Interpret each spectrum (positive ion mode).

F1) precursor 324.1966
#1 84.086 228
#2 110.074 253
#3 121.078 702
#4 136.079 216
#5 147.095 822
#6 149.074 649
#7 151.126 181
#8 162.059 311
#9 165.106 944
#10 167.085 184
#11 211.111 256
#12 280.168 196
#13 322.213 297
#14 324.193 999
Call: Ranked ion formulas (unconfirmed): C13H30N3O4S+ (79% of fragment height). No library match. RT = 185 s

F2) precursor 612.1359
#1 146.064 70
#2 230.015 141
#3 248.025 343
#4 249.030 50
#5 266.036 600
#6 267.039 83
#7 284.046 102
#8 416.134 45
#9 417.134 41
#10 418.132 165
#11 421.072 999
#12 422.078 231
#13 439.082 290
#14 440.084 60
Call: Ranked ion formulas (unconfirmed): C29H26NO14+ (93% of fragment height). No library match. RT = 191 s

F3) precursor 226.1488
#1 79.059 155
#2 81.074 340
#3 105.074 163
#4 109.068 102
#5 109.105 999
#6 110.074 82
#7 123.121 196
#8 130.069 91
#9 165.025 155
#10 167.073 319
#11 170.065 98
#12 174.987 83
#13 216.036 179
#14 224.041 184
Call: No confident formula. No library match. RT = 209 s

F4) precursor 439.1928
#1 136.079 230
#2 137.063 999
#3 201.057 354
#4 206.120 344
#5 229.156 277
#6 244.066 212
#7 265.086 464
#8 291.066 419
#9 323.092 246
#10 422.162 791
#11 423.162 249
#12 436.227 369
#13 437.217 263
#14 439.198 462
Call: Ranked ion formulas (unconfirmed): C21H31N2O6S+ (70% of fragment height). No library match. RT = 229 s

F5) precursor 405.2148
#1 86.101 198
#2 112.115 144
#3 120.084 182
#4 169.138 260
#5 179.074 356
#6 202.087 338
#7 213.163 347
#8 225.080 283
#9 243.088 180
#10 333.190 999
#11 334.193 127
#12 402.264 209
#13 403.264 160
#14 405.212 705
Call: Tentative composition C17H34NaO9+. A better scan would help confirm this. RT = 231 s

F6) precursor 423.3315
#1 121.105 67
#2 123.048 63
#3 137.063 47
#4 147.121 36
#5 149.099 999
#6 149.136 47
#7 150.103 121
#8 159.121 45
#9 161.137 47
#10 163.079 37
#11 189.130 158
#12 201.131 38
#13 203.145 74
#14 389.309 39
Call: Ranked ion formulas (unconfirmed): C26H47O2S+ (70% of fragment height). If C26H47O2S+: main product ions: 203.145 C14H19O+, 189.130 C13H17O+, 161.137 C9H21S+, 159.121 C9H19S+, 149.099 C7H17OS+, 137.063 C5H13O2S+, 123.048 C4H11O2S+. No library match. RT = 379 s

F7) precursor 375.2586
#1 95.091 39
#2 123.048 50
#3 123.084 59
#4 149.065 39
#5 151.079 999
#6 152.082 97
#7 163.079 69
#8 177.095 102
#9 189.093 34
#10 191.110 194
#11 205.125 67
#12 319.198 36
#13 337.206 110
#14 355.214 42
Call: Ranked ion formulas (unconfirmed): C20H39O4S+ (70% of fragment height). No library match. RT = 413 s

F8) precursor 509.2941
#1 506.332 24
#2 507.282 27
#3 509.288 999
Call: Tentative composition C29H42NaO6+. Another ion of the same compound would help confirm this. RT = 480 s

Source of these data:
Source: Mus musculus
MS platform: impact
Preparation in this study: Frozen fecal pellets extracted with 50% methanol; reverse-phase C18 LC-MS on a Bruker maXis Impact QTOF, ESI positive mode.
Sample: extract: 50% methanol; infection phase: post; treatment: Trypanosoma cruzi infection (CL+Luc); material: feces; method: LC-MS C18 positive ESI, maXis Impact; latitude and longitude as deposited: 32.84 N, 117.26 W; health: Chagas disease (infected); time: day 7 post-infection
Keywords: Chagas, fecal, Trypanosoma cruzi
Repository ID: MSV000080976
